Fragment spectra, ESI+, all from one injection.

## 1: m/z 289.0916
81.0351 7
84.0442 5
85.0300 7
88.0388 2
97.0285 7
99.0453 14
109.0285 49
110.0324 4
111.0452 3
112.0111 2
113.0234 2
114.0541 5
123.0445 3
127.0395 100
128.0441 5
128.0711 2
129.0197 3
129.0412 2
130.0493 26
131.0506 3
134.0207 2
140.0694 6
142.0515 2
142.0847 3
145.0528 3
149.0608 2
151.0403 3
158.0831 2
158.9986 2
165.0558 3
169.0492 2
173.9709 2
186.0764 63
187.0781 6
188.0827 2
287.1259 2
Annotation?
Ion formula C12H17O8+; adduct and structure open. A better scan would help confirm this. Retention time: 19 s.
Peak formulas, by exact mass: 97.0285 C5H5O2+; 109.0285 C6H5O2+; 127.0395 C6H7O3+

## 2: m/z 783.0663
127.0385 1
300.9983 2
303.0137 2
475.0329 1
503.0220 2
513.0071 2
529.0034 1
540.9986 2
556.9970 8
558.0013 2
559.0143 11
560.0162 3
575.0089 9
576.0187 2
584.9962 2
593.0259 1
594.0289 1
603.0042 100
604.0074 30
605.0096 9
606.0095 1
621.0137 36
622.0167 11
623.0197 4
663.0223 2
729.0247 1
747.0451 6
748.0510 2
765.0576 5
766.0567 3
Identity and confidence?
[M+H]+ of C34H22O22; probably Punicalin, O=C1OCC2OC(O)C(O)C(O)C2OC(=O)c2cc(O)c(O)c(O)c2-c2c(O)c(O)c3oc(=O)c4c(c(O)c(O)c5oc(=O)c2c3c54)-c2c1cc(O)c(O)c2O or a near isomer. Class: Tannins. Retention time: 29 s.
Peak formulas, by exact mass: 747.0451 C34H19O20+ (loss of 2 H2O); 765.0576 C34H21O21+ (loss of H2O)
Structure candidates for C34H22O22 [M+H]+, most likely first: Punicalin, O=C1OCC2OC(O)C(O)C(O)C2OC(=O)c2cc(O)c(O)c(O)c2-c2c(O)c(O)c3oc(=O)c4c(c(O)c(O)c5oc(=O)c2c3c54)-c2c1cc(O)c(O)c2O 0.10; O=CC(O)C(O)C1OC(=O)c2cc(O)c(O)c(O)c2-c2c(O)c(O)c3oc(=O)c4c(c(O)c(O)c5oc(=O)c2c3c54)-c2c(cc(O)c(O)c2O)C(=O)OCC1O 0.06; O=C1OCC2OC(O)C(OC(=O)c3cc(O)c(O)c(O)c3-c3c(O)c(O)c4oc(=O)c5c(c(O)c(O)c6oc(=O)c3c4c65)-c3c1cc(O)c(O)c3O)C(O)C2O 0.05; not listed 0.79

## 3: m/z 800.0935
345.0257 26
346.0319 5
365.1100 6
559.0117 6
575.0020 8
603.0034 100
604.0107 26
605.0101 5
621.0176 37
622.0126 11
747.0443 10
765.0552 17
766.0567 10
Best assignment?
Ion formula probably C34H26NO22+. Retention time: 33 s.
Peak formulas, by exact mass: 747.0443 C34H19O20+ (loss of 2 H2O + NH3); 765.0552 C34H21O21+ (loss of H2O + NH3)

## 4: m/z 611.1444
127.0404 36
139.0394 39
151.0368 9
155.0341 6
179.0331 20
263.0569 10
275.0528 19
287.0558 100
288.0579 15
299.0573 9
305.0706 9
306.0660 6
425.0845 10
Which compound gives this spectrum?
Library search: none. No confident formula. Low-mass fragments fit 155.0341 C7H7O4+, 139.0394 C7H7O3+. Retention time: 58 s.

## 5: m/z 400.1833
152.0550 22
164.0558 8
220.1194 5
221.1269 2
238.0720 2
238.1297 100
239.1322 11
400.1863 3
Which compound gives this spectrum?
Ion formula probably C16H26N5O7+. Retention time: 120 s.
Peak formulas, by exact mass: 152.0550 C4H10NO5+; 220.1194 C10H14N5O+; 238.1297 C10H16N5O2+; 400.1863 C16H26N5O7+ (precursor)

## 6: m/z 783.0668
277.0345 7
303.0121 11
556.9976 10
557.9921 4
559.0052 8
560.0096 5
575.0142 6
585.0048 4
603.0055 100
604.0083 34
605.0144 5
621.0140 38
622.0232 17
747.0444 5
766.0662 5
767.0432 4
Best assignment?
[M+H]+ of C34H22O22; probably Punicalin, O=C1OCC2OC(O)C(O)C(O)C2OC(=O)c2cc(O)c(O)c(O)c2-c2c(O)c(O)c3oc(=O)c4c(c(O)c(O)c5oc(=O)c2c3c54)-c2c1cc(O)c(O)c2O or a near isomer. Retention time: 121 s.
Peak formulas, by exact mass: 277.0345 C13H9O7+; 575.0142 C20H15O20+; 747.0444 C34H19O20+ (loss of 2 H2O)
Structure candidates for C34H22O22 [M+H]+, most likely first: Punicalin, O=C1OCC2OC(O)C(O)C(O)C2OC(=O)c2cc(O)c(O)c(O)c2-c2c(O)c(O)c3oc(=O)c4c(c(O)c(O)c5oc(=O)c2c3c54)-c2c1cc(O)c(O)c2O 0.10; O=CC(O)C(O)C1OC(=O)c2cc(O)c(O)c(O)c2-c2c(O)c(O)c3oc(=O)c4c(c(O)c(O)c5oc(=O)c2c3c54)-c2c(cc(O)c(O)c2O)C(=O)OCC1O 0.06; O=C1OCC2OC(O)C(OC(=O)c3cc(O)c(O)c(O)c3-c3c(O)c(O)c4oc(=O)c5c(c(O)c(O)c6oc(=O)c3c4c65)-c3c1cc(O)c(O)c3O)C(O)C2O 0.05; not listed 0.79

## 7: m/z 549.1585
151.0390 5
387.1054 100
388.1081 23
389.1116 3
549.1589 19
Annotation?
Ion formula probably C24H30NaO13+. A better scan would help confirm this. Retention time: 170 s.
Peak formulas, by exact mass: 151.0390 C8H7O3+; 387.1054 C18H20NaO8+; 549.1589 C24H30NaO13+ (precursor)

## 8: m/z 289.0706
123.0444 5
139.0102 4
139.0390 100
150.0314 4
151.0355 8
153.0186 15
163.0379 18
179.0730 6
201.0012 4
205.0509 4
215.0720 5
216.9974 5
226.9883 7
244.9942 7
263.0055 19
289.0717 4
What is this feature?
Ion C15H13O6+, likely [M+H]+ of C15H12O6; structure open. A better scan would help confirm this. Retention time: 195 s.
Peak formulas, by exact mass: 123.0444 C7H7O2+; 139.0390 C7H7O3+; 153.0186 C7H5O4+; 289.0717 C15H13O6+ (precursor)

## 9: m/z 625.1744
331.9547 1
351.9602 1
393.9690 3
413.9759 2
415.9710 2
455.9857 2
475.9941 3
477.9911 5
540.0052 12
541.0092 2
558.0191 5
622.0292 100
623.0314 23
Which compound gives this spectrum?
Ion formula C28H33O16+; adduct and structure open. Much of the strong signal is not assigned to this ion. Retention time: 210 s.

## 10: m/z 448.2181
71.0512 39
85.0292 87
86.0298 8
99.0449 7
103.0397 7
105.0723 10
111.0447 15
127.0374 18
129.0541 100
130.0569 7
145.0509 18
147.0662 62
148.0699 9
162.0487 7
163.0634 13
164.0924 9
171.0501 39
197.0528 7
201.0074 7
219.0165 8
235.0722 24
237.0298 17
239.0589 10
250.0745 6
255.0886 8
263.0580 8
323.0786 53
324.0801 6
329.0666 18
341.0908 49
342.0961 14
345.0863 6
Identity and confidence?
[M+NH4]+ of C20H30O10; probably 2-Phenylethyl D-rutinoside, CC1OC(OCC2OC(OCCc3ccccc3)C(O)C(O)C2O)C(O)C(O)C1O or a near isomer. Retention time: 215 s.

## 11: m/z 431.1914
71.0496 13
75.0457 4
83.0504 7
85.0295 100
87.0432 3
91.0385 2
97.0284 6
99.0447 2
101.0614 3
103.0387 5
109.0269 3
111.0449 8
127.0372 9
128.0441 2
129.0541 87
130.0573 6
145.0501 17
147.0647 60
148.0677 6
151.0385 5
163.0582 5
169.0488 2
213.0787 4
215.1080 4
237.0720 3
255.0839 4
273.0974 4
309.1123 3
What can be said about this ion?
Ion formula C20H31O10+; adduct and structure open. Another ion of the same compound would help confirm this. Retention time: 216 s.
Peak formulas, by exact mass: 71.0496 C4H7O+; 97.0284 C5H5O2+; 103.0387 C4H7O3+; 111.0449 C6H7O2+; 129.0541 C6H9O3+; 145.0501 C6H9O4+; 147.0647 C6H11O4+; 151.0385 C8H7O3+

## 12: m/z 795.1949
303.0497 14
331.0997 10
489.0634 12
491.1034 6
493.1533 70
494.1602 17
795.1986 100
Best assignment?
Ion C33H40NaO21+, likely [M+Na]+ of C33H40O21; structure open. Retention time: 222 s.
Peak formulas, by exact mass: 303.0497 C15H11O7+; 331.0997 C12H20NaO9+; 489.0634 C20H18NaO13+; 491.1034 C19H23O15+; 795.1986 C33H40NaO21+ (precursor)
Structure candidates for C33H40O21 [M+Na]+, most likely first: quercetin-3-O-glc-1-3-rham-1-6-glucoside, CC1OC(OCC2OC(Oc3c(-c4ccc(O)c(O)c4)oc4cc(O)cc(O)c4c3=O)C(O)C(O)C2O)C(O)C(OC2OC(CO)C(O)C(O)C2O)C1O 0.07; CC1OC(Oc2c(-c3ccc(O)c(O)c3)oc3cc(O)cc(O)c3c2=O)C(O)C(O)C1OC1OC(CO)C(OC2OC(CO)C(O)C(O)C2O)C(O)C1O 0.03; CC1OC(OCC2OC(Oc3c(-c4ccc(O)c(O)c4)oc4cc(O)cc(O)c4c3=O)C(O)C(O)C2OC2OC(CO)C(O)C(O)C2O)C(O)C(O)C1O 0.03; not listed 0.87

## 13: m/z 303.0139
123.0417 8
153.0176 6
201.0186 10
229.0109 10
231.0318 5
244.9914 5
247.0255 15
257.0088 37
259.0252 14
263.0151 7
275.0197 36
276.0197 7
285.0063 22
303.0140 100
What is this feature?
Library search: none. No confident formula. Losses from the precursor: CO to 275.0197, CO2 to 259.0252, CH2O2 to 257.0088. Retention time: 226 s.

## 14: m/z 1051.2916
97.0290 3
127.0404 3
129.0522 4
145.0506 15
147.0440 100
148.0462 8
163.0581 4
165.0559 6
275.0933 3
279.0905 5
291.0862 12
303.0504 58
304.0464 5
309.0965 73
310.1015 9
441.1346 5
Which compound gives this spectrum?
Ion C47H55O27+, likely [M+H]+ of C47H54O27; structure open. Retention time: 264 s.
Peak formulas, by exact mass: 147.0440 C9H7O2+; 291.0862 C15H15O6+; 303.0504 C15H11O7+; 309.0965 C15H17O7+; 441.1346 C27H21O6+
Structure candidates for C47H54O27 [M+H]+, most likely first: Camelliquercetiside A, CC1OC(OCC2OC(Oc3c(-c4ccc(O)c(O)c4)oc4cc(O)cc(O)c4c3=O)C(OC(=O)C=Cc3ccc(O)cc3)C(OC3OCC(O)C(O)C3O)C2O)C(O)C(OC2OC(CO)C(O)C(O)C2O)C1O 0.11; not listed 0.89

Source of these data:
Source given for the study: food metagenome
Instrument: maXis
Sample metadata: material: Humm brand kombucha pomegranate lemonade flavor; method: dilution 1x
Dataset: GFOP - subsets - Qemistree
Repository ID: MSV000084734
